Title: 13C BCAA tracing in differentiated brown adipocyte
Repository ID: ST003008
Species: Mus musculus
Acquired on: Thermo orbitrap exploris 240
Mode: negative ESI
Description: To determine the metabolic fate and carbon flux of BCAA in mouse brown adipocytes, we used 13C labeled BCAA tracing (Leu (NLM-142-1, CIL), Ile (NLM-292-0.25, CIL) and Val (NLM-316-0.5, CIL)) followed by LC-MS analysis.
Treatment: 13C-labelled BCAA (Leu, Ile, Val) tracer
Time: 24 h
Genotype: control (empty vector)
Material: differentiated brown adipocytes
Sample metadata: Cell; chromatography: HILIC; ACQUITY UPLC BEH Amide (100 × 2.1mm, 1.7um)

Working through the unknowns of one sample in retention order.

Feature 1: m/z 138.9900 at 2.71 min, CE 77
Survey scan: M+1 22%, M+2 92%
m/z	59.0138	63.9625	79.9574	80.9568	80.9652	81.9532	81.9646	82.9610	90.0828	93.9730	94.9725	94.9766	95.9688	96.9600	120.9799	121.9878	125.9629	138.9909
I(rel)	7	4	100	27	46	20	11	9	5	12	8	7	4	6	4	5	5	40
Likely formula C2H5NO4S ([M-H]-, ion C2H4NO4S-). Class: Organic sulfonic acids and derivatives. What was isolated is the M+1 isotope of that ion.

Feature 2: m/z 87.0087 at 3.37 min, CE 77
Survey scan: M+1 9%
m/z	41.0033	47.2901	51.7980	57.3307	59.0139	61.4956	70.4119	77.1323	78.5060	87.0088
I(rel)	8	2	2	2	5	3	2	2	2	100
Composition C3H3O3-; not identified further.

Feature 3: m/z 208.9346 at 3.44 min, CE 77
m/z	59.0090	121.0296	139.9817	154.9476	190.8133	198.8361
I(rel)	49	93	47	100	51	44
Likely inorganic or metal-containing ion.

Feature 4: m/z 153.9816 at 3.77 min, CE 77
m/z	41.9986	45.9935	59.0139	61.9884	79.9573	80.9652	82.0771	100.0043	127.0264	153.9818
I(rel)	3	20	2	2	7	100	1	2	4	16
[M-H]- of C2H5NO5S, probably 2-nitroethanesulfonic acid, O=[N+]([O-])CCS(=O)(=O)O. Class: Organic sulfonic acids and derivatives.
Chance of each structure for C2H5NO5S [M-H]-: 0.80 2-nitroethanesulfonic acid, O=[N+]([O-])CCS(=O)(=O)O; 0.20 other
Peak formulas, by exact mass: 80.9652 = HO3S-; 153.9818 = precursor

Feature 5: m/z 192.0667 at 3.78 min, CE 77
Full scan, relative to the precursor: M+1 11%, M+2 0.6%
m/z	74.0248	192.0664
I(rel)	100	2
[M-H]- of C10H11NO3, probably Phenylacetylglycine, O=C(O)CNC(=O)Cc1ccccc1. A better scan would help confirm this.
Chance of each structure for C10H11NO3 [M-H]-: 0.87 Phenylacetylglycine, O=C(O)CNC(=O)Cc1ccccc1; 0.13 other
Peak formulas, by exact mass: 74.0248 = C2H4NO2- glycinate; 192.0664 = precursor

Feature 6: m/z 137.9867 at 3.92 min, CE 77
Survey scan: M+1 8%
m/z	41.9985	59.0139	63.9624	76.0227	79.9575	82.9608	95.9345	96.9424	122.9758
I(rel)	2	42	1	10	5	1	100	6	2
Composition C2H4NO4S-; not identified further. A better scan would help confirm this. Much of the strong signal is not assigned to this ion.

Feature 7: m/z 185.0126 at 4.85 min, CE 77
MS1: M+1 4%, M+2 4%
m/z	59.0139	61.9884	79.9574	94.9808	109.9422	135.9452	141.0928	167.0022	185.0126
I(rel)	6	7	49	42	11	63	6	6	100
Composition C4H9O6S-; not identified further.
Peak formulas, by exact mass: 59.0139 = C2H3O2-; 94.9808 = CH3O3S-; 167.0022 = C4H7O5S-; 185.0126 = precursor

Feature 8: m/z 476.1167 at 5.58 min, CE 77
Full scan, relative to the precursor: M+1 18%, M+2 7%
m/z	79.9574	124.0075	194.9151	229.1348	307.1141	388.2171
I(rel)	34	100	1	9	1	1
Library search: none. Candidate ion formulas, none certain: C18H26N3O8S2- (score 0.60, explains 91%). If right, neutral C18H27N3O8S2, [M-H]-. If C18H26N3O8S2-: fragments: 229.1348 C14H17N2O-, 124.0075 C2H6NO3S-.

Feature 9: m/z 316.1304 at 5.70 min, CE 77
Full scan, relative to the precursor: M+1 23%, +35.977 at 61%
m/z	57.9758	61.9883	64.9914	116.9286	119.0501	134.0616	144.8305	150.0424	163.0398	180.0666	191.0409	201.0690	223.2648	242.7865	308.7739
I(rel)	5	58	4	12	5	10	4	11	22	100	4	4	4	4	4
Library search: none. Candidate ion formulas, none certain: C16H18N3O4- (score 0.89, explains 54%). If C16H18N3O4-: peaks explained: 180.0666 C9H10NO3-, 163.0398 C9H7O3-, 134.0616 C8H8NO-, 119.0501 C8H7O-.

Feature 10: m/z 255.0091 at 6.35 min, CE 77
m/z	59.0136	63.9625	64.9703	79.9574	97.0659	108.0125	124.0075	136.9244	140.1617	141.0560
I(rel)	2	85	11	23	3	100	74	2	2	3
Likely calcium adduct ion: CaC11H7N2O3-. The spectrum may be mixed.

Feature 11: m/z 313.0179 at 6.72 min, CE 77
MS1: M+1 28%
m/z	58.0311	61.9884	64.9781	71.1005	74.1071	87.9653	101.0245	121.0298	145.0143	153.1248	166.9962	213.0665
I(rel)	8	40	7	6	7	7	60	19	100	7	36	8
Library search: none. No confident formula. Small ions: 145.0143 C5H5O5-, 101.0245 C4H5O3-.

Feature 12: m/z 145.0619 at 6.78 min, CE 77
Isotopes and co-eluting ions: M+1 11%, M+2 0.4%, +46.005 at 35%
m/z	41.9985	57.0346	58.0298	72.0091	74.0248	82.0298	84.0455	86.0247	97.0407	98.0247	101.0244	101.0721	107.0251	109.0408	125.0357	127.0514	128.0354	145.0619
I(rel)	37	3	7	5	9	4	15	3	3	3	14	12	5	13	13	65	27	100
[M-H]- of C5H10N2O3, probably Glutamine, NC(=O)CCC(N)C(=O)O. Class: Carboxylic acids and derivatives.
Chance of each structure for C5H10N2O3 [M-H]-: 0.80 Glutamine, NC(=O)CCC(N)C(=O)O; 0.03 2,5-diamino-4-oxopentanoic acid, NCC(=O)CC(N)C(=O)O; 0.17 other
Peak formulas, by exact mass: 41.9985 = CNO- cyanate; 57.0346 = C3H5O-; 58.0298 = C2H4NO-; 72.0091 = C2H2NO2-; 74.0248 = C2H4NO2- glycinate; 82.0298 = C4H4NO-; 84.0455 = C4H6NO-; 86.0247 = C3H4NO2-; 97.0407 = C4H5N2O-; 98.0247 = C4H4NO2-; 101.0244 = C4H5O3-; 101.0721 = C4H9N2O-; 109.0408 = C5H5N2O-; 127.0514 = C5H7N2O2-; 128.0354 = C5H6NO3-; 145.0619 = precursor

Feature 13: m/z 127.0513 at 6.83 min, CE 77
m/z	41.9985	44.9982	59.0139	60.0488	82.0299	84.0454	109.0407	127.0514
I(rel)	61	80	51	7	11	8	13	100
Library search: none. No confident formula. Small ions: 109.0407 C5H5N2O-, 84.0454 C4H6NO-, 82.0299 C4H4NO-, 59.0139 C2H3O2-. The spectrum may be mixed.

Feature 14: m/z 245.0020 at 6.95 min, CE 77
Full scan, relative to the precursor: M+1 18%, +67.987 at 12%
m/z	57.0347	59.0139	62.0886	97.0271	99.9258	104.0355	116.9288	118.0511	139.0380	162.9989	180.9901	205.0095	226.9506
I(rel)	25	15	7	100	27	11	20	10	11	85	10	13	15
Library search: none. No confident formula.

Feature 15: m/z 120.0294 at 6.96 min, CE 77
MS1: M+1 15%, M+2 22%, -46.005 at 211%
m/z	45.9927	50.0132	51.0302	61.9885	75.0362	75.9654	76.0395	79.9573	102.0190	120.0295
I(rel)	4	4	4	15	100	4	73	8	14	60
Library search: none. No confident formula. Losses from the precursor: H2O to 102.0190, CO2 to 76.0395.

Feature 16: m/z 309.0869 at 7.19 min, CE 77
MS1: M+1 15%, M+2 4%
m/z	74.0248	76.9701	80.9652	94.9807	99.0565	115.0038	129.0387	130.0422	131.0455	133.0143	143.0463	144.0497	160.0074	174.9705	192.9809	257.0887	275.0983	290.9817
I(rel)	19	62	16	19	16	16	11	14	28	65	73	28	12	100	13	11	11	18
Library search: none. No confident formula. Losses from the precursor: H2S to 275.0983. Small ions: 143.0463 C5H7N2O3-, 115.0038 C4H3O4-, 99.0565 C4H7N2O-, 74.0248 C2H4NO2-.

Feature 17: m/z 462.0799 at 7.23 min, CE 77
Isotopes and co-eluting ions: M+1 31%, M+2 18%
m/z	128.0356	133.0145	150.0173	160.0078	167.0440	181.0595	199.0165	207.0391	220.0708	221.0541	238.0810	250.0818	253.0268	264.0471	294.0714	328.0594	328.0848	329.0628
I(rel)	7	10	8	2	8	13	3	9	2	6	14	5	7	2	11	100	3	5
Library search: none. No confident formula. Small ions: 128.0356 C5H6NO3-.

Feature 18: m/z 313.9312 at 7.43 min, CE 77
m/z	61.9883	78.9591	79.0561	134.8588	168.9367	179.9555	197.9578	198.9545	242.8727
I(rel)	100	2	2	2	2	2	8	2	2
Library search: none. Candidate ion formulas, none certain: C5H5N3O7PS2- (score 0.14, explains 69%).

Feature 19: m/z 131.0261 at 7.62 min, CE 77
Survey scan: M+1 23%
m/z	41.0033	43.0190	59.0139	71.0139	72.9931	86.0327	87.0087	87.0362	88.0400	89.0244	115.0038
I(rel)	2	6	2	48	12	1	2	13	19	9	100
Likely formula C5H6O4 ([M-H]-, ion C5H5O4-). What was isolated is the M+2 isotope of that ion.

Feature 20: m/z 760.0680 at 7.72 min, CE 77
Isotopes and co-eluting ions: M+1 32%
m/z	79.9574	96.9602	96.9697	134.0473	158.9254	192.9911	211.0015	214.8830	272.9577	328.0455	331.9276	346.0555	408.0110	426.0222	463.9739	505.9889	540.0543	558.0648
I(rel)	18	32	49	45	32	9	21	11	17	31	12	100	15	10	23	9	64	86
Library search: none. No confident formula. Small ions: 134.0473 C5H4N5-.

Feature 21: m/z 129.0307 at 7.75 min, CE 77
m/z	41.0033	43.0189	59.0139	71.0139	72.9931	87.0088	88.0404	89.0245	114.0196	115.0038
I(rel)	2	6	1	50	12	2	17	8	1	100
Tentative composition C4H5N2O3-. This ion alone may not settle the call. Much of the strong signal is not assigned to this ion. The spectrum may be mixed.

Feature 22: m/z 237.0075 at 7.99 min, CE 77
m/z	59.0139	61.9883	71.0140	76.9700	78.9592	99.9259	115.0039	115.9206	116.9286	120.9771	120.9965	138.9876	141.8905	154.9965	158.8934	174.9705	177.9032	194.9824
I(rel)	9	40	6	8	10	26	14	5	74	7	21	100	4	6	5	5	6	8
Likely inorganic or metal-containing ion. The spectrum may be mixed.

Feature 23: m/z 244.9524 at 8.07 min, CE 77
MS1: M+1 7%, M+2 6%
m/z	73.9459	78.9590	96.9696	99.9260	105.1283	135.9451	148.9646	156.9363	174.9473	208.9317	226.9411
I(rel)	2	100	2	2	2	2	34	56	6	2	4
Likely inorganic or metal-containing ion.

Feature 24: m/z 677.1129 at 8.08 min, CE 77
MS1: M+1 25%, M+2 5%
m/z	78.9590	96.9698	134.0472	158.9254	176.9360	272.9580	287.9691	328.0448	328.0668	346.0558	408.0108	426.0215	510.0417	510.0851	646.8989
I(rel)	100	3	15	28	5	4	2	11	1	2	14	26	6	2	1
Likely formula C21H28N8O14P2 ([M-H]-, ion C21H27N8O14P2-).
Chance of each structure for C21H28N8O14P2 [M-H]-: 0.26 N=c1ccc(C(N)=O)cn1C1OC(COP(=O)(O)OP(=O)(O)OCC2OC(n3cnc4c(N)ncnc43)C(O)C2O)C(O)C1O; 0.16 NNC(=O)c1cc[n+](C2OC(COP(=O)(O)OP(=O)(O)OCC3OC(n4cnc5c(N)ncnc54)C(O)C3O)C(O)C2[O-])cc1; 0.58 other
Peak formulas, by exact mass: 78.9590 = O3P-; 134.0472 = C5H4N5-; 510.0417 = C16H13N7O11P-

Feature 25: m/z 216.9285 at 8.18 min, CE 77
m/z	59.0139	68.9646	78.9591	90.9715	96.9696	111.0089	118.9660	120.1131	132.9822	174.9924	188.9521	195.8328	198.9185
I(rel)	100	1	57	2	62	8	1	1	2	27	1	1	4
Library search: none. No confident formula. The spectrum may be mixed.
